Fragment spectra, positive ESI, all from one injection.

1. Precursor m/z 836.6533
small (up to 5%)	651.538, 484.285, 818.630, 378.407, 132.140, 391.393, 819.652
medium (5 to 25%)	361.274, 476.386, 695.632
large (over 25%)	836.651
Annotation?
Tentatively the lipid PE O-44:5 (C49H90NO7P, [M+H]+). tR 8.7 min.
Fragment ions: m/z 361.274 C23H37O3+ | m/z 391.393 C27H51O+ | m/z 476.386 C26H55NO4P+ | m/z 484.285 C25H43NO6P+ | m/z 651.538 C39H74NO4P+• | m/z 695.632 C47H83O3+ (loss of C2H8NO4P) | m/z 836.651 C49H91NO7P+ precursor

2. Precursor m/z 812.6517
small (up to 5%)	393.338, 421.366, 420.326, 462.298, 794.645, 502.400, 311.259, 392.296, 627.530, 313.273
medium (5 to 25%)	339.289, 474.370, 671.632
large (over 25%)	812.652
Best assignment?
Tentatively the lipid PE O-42:3 (C47H90NO7P, [M+H]+). tR 8.6 min.
Fragment ions: m/z 311.259 C19H35O3+ | m/z 313.273 C19H37O3+ | m/z 339.289 C21H39O3+ | m/z 392.296 C27H38NO+ | m/z 393.338 C25H45O3+ | m/z 421.366 C27H49O3+ | m/z 462.298 C23H45NO6P+ | m/z 474.370 C26H53NO4P+ | m/z 502.400 C28H57NO4P+ | m/z 671.632 C45H83O3+ (loss of C2H8NO4P) | m/z 794.645 C47H89NO6P+ (loss of H2O) | m/z 812.652 C47H91NO7P+ precursor

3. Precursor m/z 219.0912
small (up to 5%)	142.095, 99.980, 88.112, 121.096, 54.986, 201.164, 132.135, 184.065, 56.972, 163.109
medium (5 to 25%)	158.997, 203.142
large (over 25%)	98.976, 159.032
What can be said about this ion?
Reads as metal adduct ion. tR 8.3 min.

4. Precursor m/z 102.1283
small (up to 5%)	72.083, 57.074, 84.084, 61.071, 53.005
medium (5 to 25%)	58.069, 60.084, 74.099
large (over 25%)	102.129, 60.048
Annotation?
Best ion formula, uncertain: C6H16N+. tR 8.7 min.

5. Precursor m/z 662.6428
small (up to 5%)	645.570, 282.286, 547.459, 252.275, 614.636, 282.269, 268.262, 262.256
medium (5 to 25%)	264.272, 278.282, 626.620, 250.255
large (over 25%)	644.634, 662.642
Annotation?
Losses from the precursor: H2O to 644.634. Candidate ion formulas, none certain: C43H84NO3+ 0.95. If right, neutral C43H83NO3, [M+H]+. Assuming C43H84NO3+: fragment formulas: 644.634 C43H82NO2+, 626.620 C43H80NO+. tR 8.7 min.

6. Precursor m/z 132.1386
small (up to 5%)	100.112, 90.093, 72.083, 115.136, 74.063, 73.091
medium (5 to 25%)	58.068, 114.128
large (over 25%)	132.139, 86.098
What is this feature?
Best ion formula, uncertain: C7H18NO+. This spectrum alone may not be enough to confirm it. Some main peaks are unassigned, so the spectrum may be mixed. tR 8.7 min.

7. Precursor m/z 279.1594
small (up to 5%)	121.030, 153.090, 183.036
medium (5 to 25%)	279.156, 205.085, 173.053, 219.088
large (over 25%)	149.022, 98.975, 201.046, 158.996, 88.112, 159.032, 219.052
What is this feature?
Reads as calcium adduct ion (CaC10H27N2O4+). tR 8.7 min.

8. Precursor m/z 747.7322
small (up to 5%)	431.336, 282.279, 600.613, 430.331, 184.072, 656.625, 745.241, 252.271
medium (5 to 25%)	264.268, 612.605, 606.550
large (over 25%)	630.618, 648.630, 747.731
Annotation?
Tentatively the lipid Cer 48:3;O2 (C48H91NO3, [M+NH4]+). tR 8.5 min.
Fragment ions: m/z 264.268 C18H34N+ | m/z 630.618 C42H80NO2+ (loss of C6H15NO) | m/z 648.630 C42H82NO3+ (loss of C6H13N) | m/z 747.731 C48H95N2O3+ precursor

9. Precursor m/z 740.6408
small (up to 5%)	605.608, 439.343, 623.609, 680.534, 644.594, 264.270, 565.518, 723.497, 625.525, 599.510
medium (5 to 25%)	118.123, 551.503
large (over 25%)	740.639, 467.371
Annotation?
Best ion formula, uncertain: C44H86NO7+. tR 8.4 min.
Fragment ions: m/z 264.270 C18H34N+ | m/z 439.343 C26H47O5+ | m/z 467.371 C28H51O5+ | m/z 551.503 C35H67O4+ (loss of C9H19NO3) | m/z 565.518 C36H69O4+ (loss of C8H17NO3) | m/z 740.639 C44H86NO7+ precursor

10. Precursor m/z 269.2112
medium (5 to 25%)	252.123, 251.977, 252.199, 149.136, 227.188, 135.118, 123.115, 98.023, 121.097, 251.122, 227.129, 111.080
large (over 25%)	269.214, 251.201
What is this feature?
Losses from the precursor: H2O to 251.201. tR 8.3 min.

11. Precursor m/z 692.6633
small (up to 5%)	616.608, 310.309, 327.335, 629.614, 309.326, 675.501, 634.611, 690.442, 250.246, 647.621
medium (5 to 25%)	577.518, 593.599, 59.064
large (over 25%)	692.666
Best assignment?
Reads as inorganic or metal-containing ion. tR 8.2 min.

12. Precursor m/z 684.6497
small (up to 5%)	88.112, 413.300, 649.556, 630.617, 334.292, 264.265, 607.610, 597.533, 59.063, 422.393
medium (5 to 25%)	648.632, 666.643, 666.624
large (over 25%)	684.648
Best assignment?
Losses from the precursor: 2 H2O to 648.632, 3 H2O to 630.617. By mass alone: 88.112 C5H14N+. tR 8.4 min.

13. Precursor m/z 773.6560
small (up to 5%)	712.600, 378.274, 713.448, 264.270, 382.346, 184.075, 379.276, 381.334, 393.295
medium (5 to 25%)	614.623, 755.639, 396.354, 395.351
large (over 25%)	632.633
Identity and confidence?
Tentatively the lipid PE-Cer 42:1;O2 (C44H89N2O6P, [M+H]+). tR 8.2 min.
Fragment ions: m/z 395.351 C25H47O3+ | m/z 614.623 C42H80NO+ (loss of C2H10NO5P) | m/z 632.633 C42H82NO2+ (loss of C2H8NO4P) | m/z 712.600 C42H83NO5P+ (loss of C2H7NO) | m/z 755.639 C44H88N2O5P+ (loss of H2O)

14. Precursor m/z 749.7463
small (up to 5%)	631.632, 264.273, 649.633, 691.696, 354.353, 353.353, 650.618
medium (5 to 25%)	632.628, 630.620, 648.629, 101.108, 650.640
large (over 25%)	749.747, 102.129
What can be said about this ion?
By mass alone: 102.129 C6H16N+, 101.108 C5H13N2+. tR 8.5 min.

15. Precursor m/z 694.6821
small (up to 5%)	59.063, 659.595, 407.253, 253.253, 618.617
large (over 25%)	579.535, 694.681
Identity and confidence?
Reads as inorganic or metal-containing ion. tR 8.7 min.

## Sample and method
Source: Homo sapiens
Strain: GSC 8-11
Genotype: ACADM knockdown (shACADM6)
Material: cultured cells
Project: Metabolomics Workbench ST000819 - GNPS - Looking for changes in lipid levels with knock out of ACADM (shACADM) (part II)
Tags: Metabolomics Workbench, ST000819, MS analysis
